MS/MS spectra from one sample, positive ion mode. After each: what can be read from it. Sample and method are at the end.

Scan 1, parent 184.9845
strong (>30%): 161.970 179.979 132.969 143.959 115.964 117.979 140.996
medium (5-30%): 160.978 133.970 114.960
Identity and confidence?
Likely inorganic or metal-containing ion. A better scan would help confirm this. (p = 0.78). Elutes at 597 s.

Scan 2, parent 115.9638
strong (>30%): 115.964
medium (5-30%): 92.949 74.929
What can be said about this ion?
Likely inorganic or metal-containing ion. A better scan would help confirm this. (p = 0.78). Elutes at 597 s.

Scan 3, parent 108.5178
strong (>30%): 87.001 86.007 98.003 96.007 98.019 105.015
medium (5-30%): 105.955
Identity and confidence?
Likely inorganic or metal-containing ion. A better scan would help confirm this. (p = 0.78). Elutes at 599 s.

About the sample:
MS platform: maXis
Study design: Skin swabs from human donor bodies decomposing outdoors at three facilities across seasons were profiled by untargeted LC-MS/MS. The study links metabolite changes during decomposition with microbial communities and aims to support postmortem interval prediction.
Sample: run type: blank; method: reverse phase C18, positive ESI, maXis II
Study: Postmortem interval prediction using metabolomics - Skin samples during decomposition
